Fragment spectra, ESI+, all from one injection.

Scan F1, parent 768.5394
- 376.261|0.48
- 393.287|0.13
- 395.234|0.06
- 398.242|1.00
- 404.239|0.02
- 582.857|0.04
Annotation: Ion formula probably C42H70N7O6+. This ion alone may not settle the call. Confidence 0.65. tR 575 s.

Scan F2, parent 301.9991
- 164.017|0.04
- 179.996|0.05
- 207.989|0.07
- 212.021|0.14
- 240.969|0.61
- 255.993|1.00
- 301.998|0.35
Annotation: Likely metal adduct ion. Confidence 0.57. tR 415 s.

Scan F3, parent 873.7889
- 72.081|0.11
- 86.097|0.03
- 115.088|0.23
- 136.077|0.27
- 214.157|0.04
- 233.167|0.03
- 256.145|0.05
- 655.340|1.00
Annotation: Small ions: 115.088 C5H11N2O+, 72.081 C4H10N+. Formula: undetermined. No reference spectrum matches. tR 648 s.

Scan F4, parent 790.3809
- 105.071|0.44 [C8H9+]
- 121.066|0.20 [C8H9O+]
- 147.066|0.06 [C6H11O4+]
- 267.123|0.07 [C14H19O5+]
- 387.181|0.34
- 404.208|0.13
- 406.155|0.04
- 409.163|1.00
- 599.243|0.01
Annotation: C44H56NO12+; most likely C22H26O6 as [2M+NH4]+. No structure assigned. This ion alone may not settle the call. Confidence 0.73. tR 549 s.

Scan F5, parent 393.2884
- 209.130|0.07 [C11H17N2O2+]
- 275.177|0.06 [C16H23N2O2+]
- 292.203|0.12 [C16H26N3O2+]
- 302.187|0.18
- 376.260|1.00 [C21H34N3O3+ loss of NH3]
Annotation: Tentatively CC(C)(C)C(=O)Nc1cc(NC(=O)C(C)(C)C)cc(NC(=O)C(C)(C)C)c1 (C21H33N3O3, [M+NH4]+). Likely class: Benzene and substituted derivatives. Confidence 0.65. tR 568 s.
Structure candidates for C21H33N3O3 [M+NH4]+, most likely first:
  CC(C)(C)C(=O)Nc1cc(NC(=O)C(C)(C)C)cc(NC(=O)C(C)(C)C)c1: 65%
  N-[3,5-bis(2-methylbutanoylamino)phenyl]-2-methylbutanamide, CCC(C)C(=O)Nc1cc(NC(=O)C(C)CC)cc(NC(=O)C(C)CC)c1: 5%
  something else: 30%

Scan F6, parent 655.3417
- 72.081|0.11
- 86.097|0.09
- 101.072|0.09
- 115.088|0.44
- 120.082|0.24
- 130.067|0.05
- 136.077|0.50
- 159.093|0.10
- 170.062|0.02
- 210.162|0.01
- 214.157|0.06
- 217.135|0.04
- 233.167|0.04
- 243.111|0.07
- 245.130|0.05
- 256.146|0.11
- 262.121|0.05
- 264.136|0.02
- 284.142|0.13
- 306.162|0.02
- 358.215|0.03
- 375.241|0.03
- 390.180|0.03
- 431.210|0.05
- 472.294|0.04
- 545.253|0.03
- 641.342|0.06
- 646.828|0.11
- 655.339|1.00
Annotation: Small ions: 115.088 C5H11N2O+, 101.072 C4H9N2O+, 86.097 C5H12N+, 72.081 C4H10N+. Possible markers: 86.097 (leucine or isoleucine immonium). Candidate ion formulas, none certain: C28H47N8O10+ (95% of fragment height). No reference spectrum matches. tR 647 s.

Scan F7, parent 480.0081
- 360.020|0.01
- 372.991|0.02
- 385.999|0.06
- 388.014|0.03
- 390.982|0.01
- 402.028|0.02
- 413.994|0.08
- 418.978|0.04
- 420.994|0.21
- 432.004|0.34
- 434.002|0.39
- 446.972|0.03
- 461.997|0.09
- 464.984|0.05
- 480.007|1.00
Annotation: Likely metal adduct ion. Confidence 0.61. tR 603 s.

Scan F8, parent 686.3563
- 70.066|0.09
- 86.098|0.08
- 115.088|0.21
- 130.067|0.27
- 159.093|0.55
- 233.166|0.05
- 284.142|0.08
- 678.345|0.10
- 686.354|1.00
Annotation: Small ions: 115.088 C5H11N2O+, 86.098 C5H12N+, 70.066 C4H8N+. Possible markers: 70.066 (proline immonium). Formula: undetermined. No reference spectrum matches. tR 642 s.

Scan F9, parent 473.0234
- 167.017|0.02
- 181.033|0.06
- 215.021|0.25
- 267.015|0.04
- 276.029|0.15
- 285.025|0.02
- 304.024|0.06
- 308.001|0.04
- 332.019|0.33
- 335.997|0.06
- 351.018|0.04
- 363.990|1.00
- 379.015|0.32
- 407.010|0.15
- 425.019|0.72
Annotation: Likely iron adduct ion: FeC14H20NO12Na+. Confidence 0.61. tR 578 s.

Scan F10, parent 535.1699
- 123.067|0.06
- 167.017|0.03
- 197.028|0.19 [C9H9O3S+]
- 199.026|0.13
- 214.985|0.08 [C8H7O3S2+]
- 230.008|0.27
- 231.010|0.03
- 245.032|0.70
- 246.035|0.07
- 291.146|1.00
- 535.168|0.43 [C24H31N4O6S2+ precursor]
Annotation: Ion formula probably C24H31N4O6S2+. This ion alone may not settle the call. Confidence 0.64. tR 447 s.

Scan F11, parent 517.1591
- 148.053|0.02
- 181.087|0.63 [C10H13O3+]
- 182.090|0.06
- 201.079|0.02
- 232.098|0.10
- 254.042|0.11
- 269.049|0.03
- 302.030|0.12
- 317.053|1.00
- 318.056|0.16
- 471.118|0.01
- 485.131|0.05 [C23H25N4O4S2+ loss of CH4O]
- 517.156|0.68 [C24H29N4O5S2+ precursor]
Annotation: C24H29N4O5S2+; most likely C24H28N4O5S2 as [M+H]+. No structure assigned. Confidence 0.70. tR 444 s.

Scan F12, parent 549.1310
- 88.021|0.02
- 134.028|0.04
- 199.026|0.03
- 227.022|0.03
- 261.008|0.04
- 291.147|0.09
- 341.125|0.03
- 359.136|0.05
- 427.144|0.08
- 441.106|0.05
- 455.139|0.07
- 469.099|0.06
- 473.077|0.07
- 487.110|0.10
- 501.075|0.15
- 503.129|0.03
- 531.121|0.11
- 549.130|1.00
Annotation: Precursor loses H2O to 531.121, CH2O2 to 503.129. Candidate ion formulas, none certain: C28H25N2O8S+ (100% of fragment height). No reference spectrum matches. tR 462 s.

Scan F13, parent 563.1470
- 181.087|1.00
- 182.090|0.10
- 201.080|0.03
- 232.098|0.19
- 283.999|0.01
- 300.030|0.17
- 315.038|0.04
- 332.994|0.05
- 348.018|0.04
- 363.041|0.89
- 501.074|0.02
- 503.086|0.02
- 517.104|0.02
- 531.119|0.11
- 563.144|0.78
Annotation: Candidate ion formulas, none certain: C18H32N2O16P+ (100% of fragment height). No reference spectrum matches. tR 489 s.

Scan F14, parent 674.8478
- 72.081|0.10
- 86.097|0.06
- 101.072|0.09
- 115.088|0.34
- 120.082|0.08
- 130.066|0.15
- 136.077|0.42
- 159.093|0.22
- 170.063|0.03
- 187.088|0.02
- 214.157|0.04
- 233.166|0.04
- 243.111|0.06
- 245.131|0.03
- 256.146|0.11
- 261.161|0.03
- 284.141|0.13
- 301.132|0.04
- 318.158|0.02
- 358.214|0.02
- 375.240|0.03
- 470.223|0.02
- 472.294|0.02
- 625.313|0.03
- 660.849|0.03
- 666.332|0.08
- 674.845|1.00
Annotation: Small ions: 115.088 C5H11N2O+, 101.072 C4H9N2O+, 86.097 C5H12N+, 72.081 C4H10N+. Formula: undetermined. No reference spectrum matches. tR 621 s.

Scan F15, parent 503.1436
- 109.011|0.01
- 148.053|0.01
- 181.087|0.28 [C10H13O3+]
- 185.010|0.03 [C8H9OS2+]
- 201.080|0.02
- 232.098|0.05 [C13H14NO3+]
- 254.042|0.04
- 269.050|0.02
- 302.030|0.07
- 307.069|0.10
- 317.053|0.51
- 367.123|0.01
- 381.138|0.13
- 395.172|0.01
- 397.135|0.02
- 398.133|0.01
- 413.126|0.03
- 417.106|0.02
- 427.144|0.13 [C21H23N4O4S+ loss of C2H4OS]
- 431.121|0.02
- 441.106|0.03 [C21H21N4O3S2+ loss of C2H6O2]
- 445.100|0.10 [C20H21N4O4S2+ loss of C3H6O]
- 459.116|0.09 [C21H23N4O4S2+ loss of C2H4O]
- 473.097|0.01
- 475.148|0.24 [C22H27N4O4S2+ loss of CO]
- 485.131|0.04 [C23H25N4O4S2+ loss of H2O]
- 503.141|1.00 [C23H27N4O5S2+ precursor]
Annotation: Ion formula probably C23H27N4O5S2+. Confidence 0.71. tR 404 s.

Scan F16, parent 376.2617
- 125.072|0.03 [C6H9N2O+]
- 191.119|0.01 [C11H15N2O+]
- 209.130|0.15 [C11H17N2O2+]
- 210.133|0.02
- 218.130|0.07 [C12H16N3O+]
- 275.177|0.09 [C16H23N2O2+]
- 292.203|0.17 [C16H26N3O2+ loss of C5H8O]
- 302.187|0.14 [C17H24N3O2+ loss of C4H10O]
- 358.251|0.01 [C21H32N3O2+ loss of H2O]
- 376.260|1.00 [C21H34N3O3+ precursor]
Annotation: Tentatively CC(C)(C)C(=O)Nc1cc(NC(=O)C(C)(C)C)cc(NC(=O)C(C)(C)C)c1 (C21H33N3O3, [M+H]+). Confidence 0.69. tR 568 s.
Structure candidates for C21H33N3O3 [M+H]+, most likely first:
  CC(C)(C)C(=O)Nc1cc(NC(=O)C(C)(C)C)cc(NC(=O)C(C)(C)C)c1: 69%
  something else: 31%

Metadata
Sample origin: Burkholderia cenocepacia
Mass spectrometer: impact II
Sample metadata: extract: ethyl acetate liquid-liquid; strain: C5424; dose: 30 uM; medium: SCFM2; time: 24 h
Project: Burkholderia trimethoprim SCFM2vsLB
Keywords: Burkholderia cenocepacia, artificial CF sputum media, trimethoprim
